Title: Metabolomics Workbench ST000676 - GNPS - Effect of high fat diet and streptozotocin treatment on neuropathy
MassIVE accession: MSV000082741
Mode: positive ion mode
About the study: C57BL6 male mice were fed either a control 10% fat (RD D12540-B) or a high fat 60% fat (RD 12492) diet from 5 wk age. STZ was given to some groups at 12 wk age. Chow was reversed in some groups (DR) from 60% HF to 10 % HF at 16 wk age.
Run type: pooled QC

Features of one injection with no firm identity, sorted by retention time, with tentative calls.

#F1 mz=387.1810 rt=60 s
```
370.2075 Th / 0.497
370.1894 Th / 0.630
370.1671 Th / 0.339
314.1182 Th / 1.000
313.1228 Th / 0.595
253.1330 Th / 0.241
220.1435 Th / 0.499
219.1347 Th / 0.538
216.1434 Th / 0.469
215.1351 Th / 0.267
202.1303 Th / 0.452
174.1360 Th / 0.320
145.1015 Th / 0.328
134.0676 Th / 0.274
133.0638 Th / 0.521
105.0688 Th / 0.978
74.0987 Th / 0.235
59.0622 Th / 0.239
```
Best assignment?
Ion formula probably C22H27O6+. A better scan would help confirm this.

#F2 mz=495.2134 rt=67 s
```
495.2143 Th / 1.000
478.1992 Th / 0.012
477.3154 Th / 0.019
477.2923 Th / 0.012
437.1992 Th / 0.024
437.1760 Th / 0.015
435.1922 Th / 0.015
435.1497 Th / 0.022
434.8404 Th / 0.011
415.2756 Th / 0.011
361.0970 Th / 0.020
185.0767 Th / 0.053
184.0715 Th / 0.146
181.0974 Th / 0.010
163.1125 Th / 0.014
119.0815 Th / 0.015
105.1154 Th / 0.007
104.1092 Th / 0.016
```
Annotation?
Losses from the precursor: C2H4O2 to 435.1922. By mass alone: 163.1125 C11H15O+.

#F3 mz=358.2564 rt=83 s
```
358.2600 Th / 0.322 [C19H36NO5+ precursor]
341.0969 Th / 0.484
323.1902 Th / 0.069
309.2417 Th / 0.087
309.2073 Th / 1.000 [C18H29O4+ (loss of CH7NO)]
281.2111 Th / 0.389 [C17H29O3+ (loss of C2H7NO2)]
277.1856 Th / 0.067
256.9625 Th / 0.243
253.1439 Th / 0.273
249.1841 Th / 0.084 [C16H25O2+]
221.1178 Th / 0.170
193.1203 Th / 0.142
179.1037 Th / 0.048
175.1118 Th / 0.069 [C12H15O+]
173.1313 Th / 0.050 [C13H17+]
165.0553 Th / 0.053 [C9H9O3+]
145.0993 Th / 0.052
133.0647 Th / 0.062 [C9H9O+]
```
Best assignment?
Ion formula probably C19H36NO5+.

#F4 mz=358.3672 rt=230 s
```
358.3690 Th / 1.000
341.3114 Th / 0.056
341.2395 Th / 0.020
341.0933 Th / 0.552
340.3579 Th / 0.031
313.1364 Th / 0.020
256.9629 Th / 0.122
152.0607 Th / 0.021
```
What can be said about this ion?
Ion formula probably C22H48NO2+.

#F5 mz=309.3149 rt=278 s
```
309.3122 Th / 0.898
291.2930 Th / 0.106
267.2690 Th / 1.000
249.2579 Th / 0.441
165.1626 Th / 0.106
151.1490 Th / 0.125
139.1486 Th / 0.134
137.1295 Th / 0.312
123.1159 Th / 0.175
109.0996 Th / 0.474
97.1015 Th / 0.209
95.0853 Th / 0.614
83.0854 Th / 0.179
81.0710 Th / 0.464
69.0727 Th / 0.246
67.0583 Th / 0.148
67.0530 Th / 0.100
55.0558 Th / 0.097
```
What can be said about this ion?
Losses from the precursor: C3H6 to 267.2690. By mass alone: 139.1486 C10H19+, 123.1159 C9H15+, 97.1015 C7H13+, 95.0853 C7H11+, 83.0854 C6H11+.

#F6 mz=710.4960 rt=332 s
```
710.4972 Th / 1.000 [C38H73KNO8+ precursor]
693.5403 Th / 0.014
665.4480 Th / 0.014
651.5070 Th / 0.014
651.4377 Th / 0.033
548.5396 Th / 0.021 [C36H70NO2+]
548.5172 Th / 0.026 [C34H71KNO+]
532.5380 Th / 0.025
530.5470 Th / 0.033
530.5170 Th / 0.031
521.4265 Th / 0.031
518.5090 Th / 0.025
411.2647 Th / 0.011
264.2684 Th / 0.241 [C18H34N+]
252.2681 Th / 0.010 [C17H34N+]
184.0773 Th / 0.010
89.1157 Th / 0.014
88.1125 Th / 0.010 [C5H14N+]
```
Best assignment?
A weak lead: HexCer 32:1;O2, C38H73NO8, [M+K]+. Another ion of the same compound would help confirm this.

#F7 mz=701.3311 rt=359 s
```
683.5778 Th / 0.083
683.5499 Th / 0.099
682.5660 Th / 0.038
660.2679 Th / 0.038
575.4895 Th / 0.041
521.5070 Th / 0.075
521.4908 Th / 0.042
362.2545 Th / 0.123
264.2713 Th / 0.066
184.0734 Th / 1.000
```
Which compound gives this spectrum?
Tentative formulas, best first: C43H43F2N4O3+, score 0.33.

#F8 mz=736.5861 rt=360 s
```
736.5839 Th / 1.000 [C40H83NO8P+ precursor]
693.4534 Th / 0.024
595.4670 Th / 0.053 [C32H68O7P+]
573.4891 Th / 0.014 [C37H65O4+]
551.5032 Th / 0.015 [C35H67O4+]
184.0730 Th / 0.170 [C5H15NO4P+]
164.0065 Th / 0.007
```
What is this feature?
A weak lead: PC O-32:0;O, C40H82NO8P, [M+H]+.
